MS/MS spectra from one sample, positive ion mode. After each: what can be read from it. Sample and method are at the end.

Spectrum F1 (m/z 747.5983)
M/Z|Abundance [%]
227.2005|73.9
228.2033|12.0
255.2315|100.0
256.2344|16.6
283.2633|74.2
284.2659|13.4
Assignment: [M+H]+ of C42H82O10; probably CCCCCCCCCCCCCCCC(=O)OCCOCCOCCOCCOCCOCCOCCOC(=O)CCCCCCCCCCC or a near isomer. (p = 0.72). Eluted at 508 s.
Peak formulas, by exact mass: 227.2005: C14H27O2+; 255.2315: C16H31O2+; 283.2633: C18H35O2+

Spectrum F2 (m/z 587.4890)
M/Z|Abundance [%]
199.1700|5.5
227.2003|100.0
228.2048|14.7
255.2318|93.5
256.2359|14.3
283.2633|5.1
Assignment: Tentative composition C34H67O7+. (p = 0.90). Eluted at 510 s.
Peak formulas, by exact mass: 227.2003: C14H27O2+; 255.2318: C16H31O2+; 283.2633: C18H35O2+

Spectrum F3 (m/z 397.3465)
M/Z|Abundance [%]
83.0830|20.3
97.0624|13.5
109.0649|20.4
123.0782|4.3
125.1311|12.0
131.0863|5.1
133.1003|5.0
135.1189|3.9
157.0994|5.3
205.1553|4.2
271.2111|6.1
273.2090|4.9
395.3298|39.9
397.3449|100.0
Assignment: Tentative composition C28H45O+. Eluted at 515 s.

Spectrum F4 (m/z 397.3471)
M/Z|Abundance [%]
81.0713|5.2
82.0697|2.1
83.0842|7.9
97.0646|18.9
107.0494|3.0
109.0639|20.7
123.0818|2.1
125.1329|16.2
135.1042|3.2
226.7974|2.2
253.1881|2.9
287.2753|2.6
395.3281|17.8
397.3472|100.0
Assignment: Tentative composition C28H45O+. This scan alone may not settle the call. (p = 0.75). Eluted at 516 s.
Peak formulas, by exact mass: 97.0646: C6H9O+; 107.0494: C7H7O+; 109.0639: C7H9O+; 125.1329: C9H17+; 397.3472: C28H45O+ precursor
Ranked candidates for C28H44O [M+H]+: CC(C)C(C)C=CC(C)C1CCC2C3CCC4=CC(=O)CCC4(C)C3CCC12C 0.09; C=CC(C)CCCC(C)C1CCC2C3CCC4=CC(=O)CCC4(C)C3CCC12C 0.08; CCC(C)CCCC(C)C1CCC2C3C=CC4=CC(=O)CCC4(C)C3CCC12C 0.05; C=C(C)C(C)CCC(C)C1CCC2C3CCC4=CC(=O)CCC4(C)C3CCC12C 0.03; Ergosta-4,24(28)-dien-3-one, C=C(CCC(C)C1CCC2C3CCC4=CC(=O)CCC4(C)C3CCC12C)C(C)C 0.03; something else 0.72

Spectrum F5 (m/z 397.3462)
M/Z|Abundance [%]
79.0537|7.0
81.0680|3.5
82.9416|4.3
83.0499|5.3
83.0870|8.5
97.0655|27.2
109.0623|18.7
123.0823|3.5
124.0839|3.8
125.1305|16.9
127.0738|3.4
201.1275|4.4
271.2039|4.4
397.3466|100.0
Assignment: Tentative composition C28H45O+. This scan alone may not settle the call. Eluted at 517 s.

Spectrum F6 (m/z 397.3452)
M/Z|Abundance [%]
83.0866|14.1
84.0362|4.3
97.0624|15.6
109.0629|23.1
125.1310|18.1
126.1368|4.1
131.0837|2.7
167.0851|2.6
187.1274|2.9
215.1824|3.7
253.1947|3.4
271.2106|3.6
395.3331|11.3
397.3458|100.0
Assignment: Tentative composition C28H45O+. This scan alone may not settle the call. Eluted at 518 s.

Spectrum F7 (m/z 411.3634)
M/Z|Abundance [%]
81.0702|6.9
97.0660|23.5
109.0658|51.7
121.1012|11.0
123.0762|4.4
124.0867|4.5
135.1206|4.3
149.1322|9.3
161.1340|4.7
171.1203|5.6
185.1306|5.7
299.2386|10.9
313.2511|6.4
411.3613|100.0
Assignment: Tentative composition C29H47O+. This scan alone may not settle the call. Eluted at 521 s.

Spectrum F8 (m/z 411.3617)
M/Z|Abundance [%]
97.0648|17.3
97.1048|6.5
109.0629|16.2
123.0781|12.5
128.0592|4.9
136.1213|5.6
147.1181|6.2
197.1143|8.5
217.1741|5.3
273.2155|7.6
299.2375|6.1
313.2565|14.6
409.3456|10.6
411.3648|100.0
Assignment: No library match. No confident formula. Fragments with one fitting formula: 97.0648 C6H9O+. Eluted at 522 s.

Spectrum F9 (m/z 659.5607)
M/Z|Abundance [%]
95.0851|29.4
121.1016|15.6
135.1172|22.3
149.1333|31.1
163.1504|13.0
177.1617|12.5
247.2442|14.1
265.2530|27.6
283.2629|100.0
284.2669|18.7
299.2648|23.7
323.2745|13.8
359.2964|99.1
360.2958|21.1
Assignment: Tentative composition C42H75O5+. This scan alone may not settle the call. Eluted at 524 s.

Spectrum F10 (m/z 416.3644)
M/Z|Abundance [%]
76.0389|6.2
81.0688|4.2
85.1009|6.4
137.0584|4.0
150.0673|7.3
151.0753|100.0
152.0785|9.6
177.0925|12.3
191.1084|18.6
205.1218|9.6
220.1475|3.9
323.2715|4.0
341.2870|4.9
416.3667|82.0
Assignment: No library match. No confident formula. Fragments with one fitting formula: 85.1009 C6H13+, 76.0389 C2H6NO2+. Eluted at 525 s.

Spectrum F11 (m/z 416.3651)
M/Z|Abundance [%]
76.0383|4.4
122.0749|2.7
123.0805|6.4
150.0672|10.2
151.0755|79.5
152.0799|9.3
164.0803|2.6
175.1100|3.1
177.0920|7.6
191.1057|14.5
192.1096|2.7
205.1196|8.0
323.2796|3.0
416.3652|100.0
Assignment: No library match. Formula candidates: C24H51NO2P+ 0.14. Fragments with one fitting formula: 151.0755 C9H11O2+, 123.0805 C8H11O+. Eluted at 525 s.

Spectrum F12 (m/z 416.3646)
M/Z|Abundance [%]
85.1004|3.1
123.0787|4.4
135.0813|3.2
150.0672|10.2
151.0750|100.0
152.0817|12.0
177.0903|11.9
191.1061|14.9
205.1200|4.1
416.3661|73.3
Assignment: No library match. Formula candidates: C24H51NO2P+ 0.12. Fragments with one fitting formula: 152.0817 C7H10N3O+. Eluted at 527 s.

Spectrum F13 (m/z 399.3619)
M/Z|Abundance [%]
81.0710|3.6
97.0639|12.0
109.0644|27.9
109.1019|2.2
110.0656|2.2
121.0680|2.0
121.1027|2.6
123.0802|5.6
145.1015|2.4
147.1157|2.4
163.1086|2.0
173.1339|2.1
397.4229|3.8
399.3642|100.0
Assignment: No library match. Formula candidates: C28H47O+ 0.57. Assuming C28H47O+: fragments: 147.1157 C11H15+, 145.1015 C11H13+, 123.0802 C8H11O+, 109.1019 C8H13+, 109.0644 C7H9O+, 97.0639 C6H9O+. Eluted at 533 s.

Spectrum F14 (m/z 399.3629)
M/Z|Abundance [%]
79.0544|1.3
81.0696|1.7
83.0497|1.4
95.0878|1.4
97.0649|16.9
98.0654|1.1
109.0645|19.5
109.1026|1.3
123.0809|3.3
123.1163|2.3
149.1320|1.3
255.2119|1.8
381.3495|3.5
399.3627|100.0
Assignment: Tentatively campest-4-en-3-one, CC(C)C(C)CCC(C)C1CCC2C3CCC4=CC(=O)CCC4(C)C3CCC12C (C28H46O, [M+H]+). (p = 0.68). Eluted at 535 s.
Peak formulas, by exact mass: 79.0544: C6H7+; 81.0696: C6H9+; 83.0497: C5H7O+; 97.0649: C6H9O+; 109.0645: C7H9O+; 123.0809: C8H11O+; 123.1163: C9H15+; 149.1320: C11H17+; 381.3495: C28H45+ (loss of H2O); 399.3627: C28H47O+ precursor
Ranked candidates for C28H46O [M+H]+: campest-4-en-3-one, CC(C)C(C)CCC(C)C1CCC2C3CCC4=CC(=O)CCC4(C)C3CCC12C 0.68; CCC(C)CCCC(C)C1CCC2C3CCC4=CC(=O)CCC4(C)C3CCC12C 0.03; something else 0.29

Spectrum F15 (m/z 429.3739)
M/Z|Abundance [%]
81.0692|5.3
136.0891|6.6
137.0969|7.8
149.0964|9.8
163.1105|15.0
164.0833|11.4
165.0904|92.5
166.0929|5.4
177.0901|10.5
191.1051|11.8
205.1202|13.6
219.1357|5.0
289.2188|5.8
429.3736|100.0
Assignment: The ion is C29H49O2+. This scan alone may not settle the call. (p = 0.97). Eluted at 542 s.
Peak formulas, by exact mass: 81.0692: C6H9+; 149.0964: C10H13O+; 163.1105: C11H15O+; 164.0833: C10H12O2+•; 165.0904: C10H13O2+; 177.0901: C11H13O2+; 429.3736: C29H49O2+ precursor

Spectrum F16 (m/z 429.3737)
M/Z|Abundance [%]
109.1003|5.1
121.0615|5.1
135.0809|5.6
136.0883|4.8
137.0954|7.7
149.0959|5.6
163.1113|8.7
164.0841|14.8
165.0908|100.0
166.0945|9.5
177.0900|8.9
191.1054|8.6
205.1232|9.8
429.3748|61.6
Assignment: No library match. Formula candidates: C29H49O2+ 0.32. Fragments with one fitting formula: 163.1113 C11H15O+, 149.0959 C10H13O+, 135.0809 C9H11O+, 109.1003 C8H13+. Eluted at 544 s.

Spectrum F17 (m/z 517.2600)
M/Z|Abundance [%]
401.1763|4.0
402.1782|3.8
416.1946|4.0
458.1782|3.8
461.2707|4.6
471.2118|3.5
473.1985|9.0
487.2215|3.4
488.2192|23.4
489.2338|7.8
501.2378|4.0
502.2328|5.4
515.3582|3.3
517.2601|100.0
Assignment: Tentative composition C33H33N4O2+. Eluted at 544 s.

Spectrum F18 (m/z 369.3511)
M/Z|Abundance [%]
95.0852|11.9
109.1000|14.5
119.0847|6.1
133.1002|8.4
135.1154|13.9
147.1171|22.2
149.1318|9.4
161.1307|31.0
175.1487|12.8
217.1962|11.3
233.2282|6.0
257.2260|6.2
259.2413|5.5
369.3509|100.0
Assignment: Tentatively Cholesterol, CC(C)CCCC(C)C1CCC2C3CC=C4CC(O)CCC4(C)C3CCC12C (C27H46O, [M+H-H2O]+). Class: Steroids and steroid derivatives. (p = 0.61). Eluted at 546 s.
Peak formulas, by exact mass: 95.0852: C7H11+; 109.1000: C8H13+; 119.0847: C9H11+; 133.1002: C10H13+; 147.1171: C11H15+; 149.1318: C11H17+; 175.1487: C13H19+; 257.2260: C19H29+; 259.2413: C19H31+
Ranked candidates for C27H46O [M+H-H2O]+: Cholesterol, CC(C)CCCC(C)C1CCC2C3CC=C4CC(O)CCC4(C)C3CCC12C 0.61; something else 0.39

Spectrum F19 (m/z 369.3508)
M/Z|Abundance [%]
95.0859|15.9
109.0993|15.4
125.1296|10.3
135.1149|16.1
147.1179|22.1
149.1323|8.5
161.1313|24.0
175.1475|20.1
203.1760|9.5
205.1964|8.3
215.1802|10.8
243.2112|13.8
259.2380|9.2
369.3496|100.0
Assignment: The ion is C27H45+. This scan alone may not settle the call. Eluted at 547 s.

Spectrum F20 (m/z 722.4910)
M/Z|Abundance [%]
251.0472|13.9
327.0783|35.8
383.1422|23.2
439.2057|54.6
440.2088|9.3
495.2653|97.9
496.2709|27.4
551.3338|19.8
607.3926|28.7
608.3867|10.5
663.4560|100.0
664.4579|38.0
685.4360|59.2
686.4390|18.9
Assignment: Tentative composition C44H69NO5P+. Eluted at 553 s.

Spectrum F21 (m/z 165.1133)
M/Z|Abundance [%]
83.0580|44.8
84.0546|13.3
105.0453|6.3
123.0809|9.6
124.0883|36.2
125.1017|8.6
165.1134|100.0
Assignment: Tentative composition C8H13N4+. Eluted at 604 s.

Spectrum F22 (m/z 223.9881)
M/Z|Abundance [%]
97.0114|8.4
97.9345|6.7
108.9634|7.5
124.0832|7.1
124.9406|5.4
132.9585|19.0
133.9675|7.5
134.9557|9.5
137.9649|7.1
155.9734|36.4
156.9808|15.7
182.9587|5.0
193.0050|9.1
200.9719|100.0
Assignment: Reads as inorganic or metal-containing ion. (p = 0.80). Eluted at 607 s.

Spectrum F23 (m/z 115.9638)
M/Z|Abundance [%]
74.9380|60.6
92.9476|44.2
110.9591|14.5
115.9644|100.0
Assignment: Reads as inorganic or metal-containing ion. (p = 0.80). Eluted at 610 s.

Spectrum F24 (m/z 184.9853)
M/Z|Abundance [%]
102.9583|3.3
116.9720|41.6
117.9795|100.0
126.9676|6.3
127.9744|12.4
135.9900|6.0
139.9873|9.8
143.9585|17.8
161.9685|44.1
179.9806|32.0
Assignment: Reads as inorganic or metal-containing ion. (p = 0.80). Eluted at 610 s.

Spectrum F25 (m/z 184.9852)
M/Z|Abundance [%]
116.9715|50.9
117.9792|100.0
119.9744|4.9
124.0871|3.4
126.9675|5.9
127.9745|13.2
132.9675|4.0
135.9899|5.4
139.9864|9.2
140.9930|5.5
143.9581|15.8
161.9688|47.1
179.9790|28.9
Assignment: Reads as inorganic or metal-containing ion. (p = 0.80). Eluted at 611 s.

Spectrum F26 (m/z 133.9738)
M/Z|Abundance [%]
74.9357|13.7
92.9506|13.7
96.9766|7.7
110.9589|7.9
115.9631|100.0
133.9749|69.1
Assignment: Reads as inorganic or metal-containing ion. (p = 0.80). Eluted at 612 s.

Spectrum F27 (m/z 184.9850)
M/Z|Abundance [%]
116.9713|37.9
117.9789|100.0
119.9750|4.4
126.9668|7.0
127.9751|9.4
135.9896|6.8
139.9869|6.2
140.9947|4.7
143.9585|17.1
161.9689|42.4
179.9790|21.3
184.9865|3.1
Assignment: Reads as inorganic or metal-containing ion. (p = 0.80). Eluted at 612 s.

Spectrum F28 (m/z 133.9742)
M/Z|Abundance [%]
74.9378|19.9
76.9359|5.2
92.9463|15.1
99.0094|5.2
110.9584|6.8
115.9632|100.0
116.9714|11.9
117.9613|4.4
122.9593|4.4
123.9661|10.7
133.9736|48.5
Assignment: Reads as inorganic or metal-containing ion. (p = 0.80). Eluted at 613 s.

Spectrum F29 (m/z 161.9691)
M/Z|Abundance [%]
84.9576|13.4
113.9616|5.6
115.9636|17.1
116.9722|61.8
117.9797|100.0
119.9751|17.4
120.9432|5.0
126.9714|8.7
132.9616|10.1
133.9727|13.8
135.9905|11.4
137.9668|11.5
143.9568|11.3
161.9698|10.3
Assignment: Reads as inorganic or metal-containing ion. (p = 0.80). Eluted at 613 s.

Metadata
Sample origin: Homo sapiens
Instrument: maXis
Preparation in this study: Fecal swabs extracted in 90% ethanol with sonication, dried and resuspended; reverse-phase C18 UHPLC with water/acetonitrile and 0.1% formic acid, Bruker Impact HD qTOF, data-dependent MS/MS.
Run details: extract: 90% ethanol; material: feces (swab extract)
Data set: AMG 500 09202016
